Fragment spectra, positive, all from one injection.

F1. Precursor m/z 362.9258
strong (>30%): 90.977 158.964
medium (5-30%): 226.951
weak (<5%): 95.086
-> Reads as inorganic or metal-containing ion. Confidence 0.80. Observed at 401 s.

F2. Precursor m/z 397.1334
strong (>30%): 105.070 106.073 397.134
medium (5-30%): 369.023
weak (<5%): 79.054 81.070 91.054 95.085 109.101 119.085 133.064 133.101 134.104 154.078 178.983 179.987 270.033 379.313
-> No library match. No confident formula. Fragments with one fitting formula: 133.101 C10H13+, 105.070 C8H9+. Observed at 411 s.

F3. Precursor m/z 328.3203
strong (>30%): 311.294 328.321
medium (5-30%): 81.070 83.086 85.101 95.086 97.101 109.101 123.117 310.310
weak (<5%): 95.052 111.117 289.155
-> Likely NAE 18:0, CCCCCCCCCCCCCCCCCC(=O)NCCO or a close isomer (C20H41NO2, [M+H]+). Confidence 0.82. Observed at 390 s.
Possible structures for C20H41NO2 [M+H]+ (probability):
- NAE 18:0, CCCCCCCCCCCCCCCCCC(=O)NCCO, p=82%
- not listed, p=18%
Peak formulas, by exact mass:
- 328.321 C20H42NO2+ precursor
- 311.294 C20H39O2+
- 310.310 C20H40NO+
- 123.117 C9H15+
- 111.117 C8H15+
- 109.101 C8H13+
- 97.101 C7H13+
- 95.086 C7H11+
- 85.101 C6H13+
- 83.086 C6H11+
- 81.070 C6H9+

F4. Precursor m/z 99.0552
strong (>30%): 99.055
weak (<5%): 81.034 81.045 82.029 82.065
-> Likely formula C4H6N2O ([M+H]+, ion C4H7N2O+). Observed at 392 s.

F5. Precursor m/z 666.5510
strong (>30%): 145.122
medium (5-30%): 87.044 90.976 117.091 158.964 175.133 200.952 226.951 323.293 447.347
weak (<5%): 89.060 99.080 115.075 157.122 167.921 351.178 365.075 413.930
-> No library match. Formula candidates: C36H76NO9+ (60% of fragment height). Fragments with one fitting formula: 145.122 C8H17O2+, 117.091 C6H13O2+, 87.044 C4H7O2+. Observed at 419 s.

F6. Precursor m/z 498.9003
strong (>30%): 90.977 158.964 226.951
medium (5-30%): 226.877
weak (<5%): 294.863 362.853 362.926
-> Reads as salt cluster ion (C7H3O10F6Na6+). Confidence 0.96. Observed at 416 s.

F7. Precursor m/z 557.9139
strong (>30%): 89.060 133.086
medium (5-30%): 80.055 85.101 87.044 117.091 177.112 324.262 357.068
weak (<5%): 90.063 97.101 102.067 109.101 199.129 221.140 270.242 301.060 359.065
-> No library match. No confident formula. Fragments with one fitting formula: 133.086 C6H13O3+, 117.091 C6H13O2+, 89.060 C4H9O2+, 87.044 C4H7O2+, 85.101 C6H13+. Possible markers: 133.086 (polyethylene glycol unit), 89.060 (polyethylene glycol unit). Observed at 402 s.

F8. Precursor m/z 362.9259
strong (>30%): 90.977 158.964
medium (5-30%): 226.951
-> Reads as inorganic or metal-containing ion. Confidence 0.80. Observed at 431 s.

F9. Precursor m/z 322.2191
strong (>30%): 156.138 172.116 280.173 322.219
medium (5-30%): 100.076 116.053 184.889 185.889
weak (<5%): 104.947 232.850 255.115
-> Best ion formula, uncertain: C19H32NOS+. Confidence 0.84. Observed at 404 s.
Peak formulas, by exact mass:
- 322.219 C19H32NOS+ precursor
- 280.173 C16H26NOS+
- 172.116 C9H18NS+
- 156.138 C9H18NO+
- 116.053 C5H10NS+
- 100.076 C5H10NO+

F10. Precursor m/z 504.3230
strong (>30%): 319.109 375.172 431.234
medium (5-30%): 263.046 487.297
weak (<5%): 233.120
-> [M+NH4]+ of C29H43O4P; best candidate, uncertain: CC(C)(C)c1cc2c(c(C(C)(C)C)c1)OP(=O)(O)Oc1c(cc(C(C)(C)C)cc1C(C)(C)C)C2. Confidence 0.63. Observed at 399 s.
Possible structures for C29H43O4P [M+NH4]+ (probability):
- CC(C)(C)c1cc2c(c(C(C)(C)C)c1)OP(=O)(O)Oc1c(cc(C(C)(C)C)cc1C(C)(C)C)C2, p=63%
- not listed, p=37%
Peak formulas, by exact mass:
- 487.297 C29H44O4P+
- 431.234 C25H36O4P+
- 375.172 C21H28O4P+
- 319.109 C17H20O4P+
- 263.046 C13H12O4P+

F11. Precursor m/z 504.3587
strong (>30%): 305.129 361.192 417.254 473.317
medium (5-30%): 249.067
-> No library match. Formula candidates: C30H51NO3P+ (100% of fragment height). Precursor loses CH5N to 473.317. Observed at 438 s.

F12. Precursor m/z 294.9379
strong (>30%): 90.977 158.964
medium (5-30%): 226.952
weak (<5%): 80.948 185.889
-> Reads as inorganic or metal-containing ion. Confidence 0.80. Observed at 405 s.

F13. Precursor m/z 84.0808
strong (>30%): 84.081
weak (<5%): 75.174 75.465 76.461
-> Best ion formula, uncertain: C5H10N+. This scan alone may not settle the call. Observed at 392 s.

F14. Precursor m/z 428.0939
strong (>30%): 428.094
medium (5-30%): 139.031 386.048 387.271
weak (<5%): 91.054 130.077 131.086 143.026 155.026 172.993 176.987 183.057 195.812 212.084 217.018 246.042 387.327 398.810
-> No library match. No confident formula. Precursor loses C3H6 to 386.048. Fragments with one fitting formula: 131.086 C10H11+, 91.054 C7H7+. Observed at 421 s.

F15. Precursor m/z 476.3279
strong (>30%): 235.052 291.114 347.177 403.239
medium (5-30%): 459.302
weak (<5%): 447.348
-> [M+NH4]+ of C28H43O3P; best candidate, uncertain: bis(2,4-ditert-butylphenyl) hydrogen phosphite, CC(C)(C)c1ccc(OP(O)Oc2ccc(C(C)(C)C)cc2C(C)(C)C)c(C(C)(C)C)c1. Class: Benzene and substituted derivatives. Confidence 0.57. Observed at 442 s.
Possible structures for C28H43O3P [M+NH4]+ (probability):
- bis(2,4-ditert-butylphenyl) hydrogen phosphite, CC(C)(C)c1ccc(OP(O)Oc2ccc(C(C)(C)C)cc2C(C)(C)C)c(C(C)(C)C)c1, p=57%
- not listed, p=43%
Peak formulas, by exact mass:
- 459.302 C28H44O3P+
- 403.239 C24H36O3P+
- 347.177 C20H28O3P+
- 291.114 C16H20O3P+
- 235.052 C12H12O3P+

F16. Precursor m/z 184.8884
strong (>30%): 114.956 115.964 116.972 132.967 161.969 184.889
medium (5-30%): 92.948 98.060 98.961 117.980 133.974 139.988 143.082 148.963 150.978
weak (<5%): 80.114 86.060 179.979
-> Reads as inorganic or metal-containing ion. Confidence 0.80. Observed at 439 s.

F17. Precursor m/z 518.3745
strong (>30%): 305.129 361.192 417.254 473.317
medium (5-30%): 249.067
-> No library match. Formula candidates: C31H53NO3P+ (100% of fragment height). Precursor loses C2H7N to 473.317. Observed at 440 s.

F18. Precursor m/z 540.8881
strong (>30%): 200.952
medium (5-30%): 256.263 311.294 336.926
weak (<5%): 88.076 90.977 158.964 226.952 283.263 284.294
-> Reads as inorganic or metal-containing ion. Confidence 0.80. Observed at 423 s.

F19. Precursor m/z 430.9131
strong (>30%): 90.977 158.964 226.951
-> Reads as salt cluster ion (C6H6O12Na7+). Confidence 0.84. Observed at 421 s.

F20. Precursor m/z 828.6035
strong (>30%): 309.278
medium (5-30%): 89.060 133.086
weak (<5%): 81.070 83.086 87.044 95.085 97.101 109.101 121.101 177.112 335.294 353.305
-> Tentatively CCCCCCCCC=CCCCCCCCC(=O)OCCOCCOCCOCCOCCOCCOCCOCCOCCOCCOCCOCCO or a related isomer (C42H82O14, [M+NH4]+). Confidence 0.68. Observed at 398 s.
Possible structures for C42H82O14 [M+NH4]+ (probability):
- CCCCCCCCC=CCCCCCCCC(=O)OCCOCCOCCOCCOCCOCCOCCOCCOCCOCCOCCOCCO, p=68%
- not listed, p=32%
Peak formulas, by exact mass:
- 309.278 C20H37O2+
- 133.086 C6H13O3+
- 89.060 C4H9O2+

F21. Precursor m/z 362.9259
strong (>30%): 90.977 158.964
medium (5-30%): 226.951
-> Reads as inorganic or metal-containing ion. Confidence 0.80. Observed at 437 s.

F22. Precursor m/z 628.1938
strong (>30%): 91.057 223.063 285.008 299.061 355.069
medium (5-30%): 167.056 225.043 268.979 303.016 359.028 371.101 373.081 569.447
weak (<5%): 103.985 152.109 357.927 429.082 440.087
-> Reads as siloxane background ion. Confidence 0.95. Observed at 429 s.

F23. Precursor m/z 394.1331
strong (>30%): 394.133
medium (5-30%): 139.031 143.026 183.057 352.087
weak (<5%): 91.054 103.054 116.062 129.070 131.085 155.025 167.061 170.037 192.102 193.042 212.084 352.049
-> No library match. Formula candidates: C21H26Cl2NO2+ (97% of fragment height). If right, neutral C21H25Cl2NO2, [M+H]+. If C21H26Cl2NO2+: fragments: 352.087 C18H20Cl2NO2+, 212.084 C11H15ClNO+, 192.102 C11H14NO2+, 183.057 C10H12ClO+, 155.025 C8H8ClO+, 143.026 C7H8ClO+, 139.031 C8H8Cl+, 131.085 C10H11+, 91.054 C7H7+. Precursor loses C3H6 to 352.087. Observed at 399 s.

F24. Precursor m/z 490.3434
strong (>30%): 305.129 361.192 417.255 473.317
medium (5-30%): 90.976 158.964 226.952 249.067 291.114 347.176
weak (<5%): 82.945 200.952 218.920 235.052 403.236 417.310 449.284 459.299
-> Best ion formula, uncertain: C29H49NO3P+. Class: Benzene and substituted derivatives. Confidence 0.78. Observed at 440 s.
Possible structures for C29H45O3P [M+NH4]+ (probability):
- bis(2,4-ditert-butylphenyl) methyl phosphite, COP(Oc1ccc(C(C)(C)C)cc1C(C)(C)C)Oc1ccc(C(C)(C)C)cc1C(C)(C)C, p=30%
- CC(C)(C)c1ccc(OP(C)(=O)Oc2ccc(C(C)(C)C)cc2C(C)(C)C)c(C(C)(C)C)c1, p=11%
- not listed, p=59%
Peak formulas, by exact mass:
- 473.317 C29H46O3P+
- 417.255 C25H38O3P+
- 361.192 C21H30O3P+
- 347.176 C20H28O3P+
- 305.129 C17H22O3P+
- 291.114 C16H20O3P+
- 249.067 C13H14O3P+

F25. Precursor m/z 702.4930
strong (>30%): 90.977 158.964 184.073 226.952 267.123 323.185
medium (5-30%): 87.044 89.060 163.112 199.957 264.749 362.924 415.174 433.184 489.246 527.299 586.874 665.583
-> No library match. No confident formula. Fragments with one fitting formula: 163.112 C11H15O+, 89.060 C4H9O2+, 87.044 C4H7O2+. Observed at 387 s.

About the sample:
Organism: Homo sapiens
Mass spectrometer: Q Exactive
Preparation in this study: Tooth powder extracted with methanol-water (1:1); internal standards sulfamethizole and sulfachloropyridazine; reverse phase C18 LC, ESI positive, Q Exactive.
Extract: methanol-water (1:1)
Method: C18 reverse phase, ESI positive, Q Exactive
Material: tooth powder
Clinical group: no disease reported
Dataset: phase2 1000 teeth
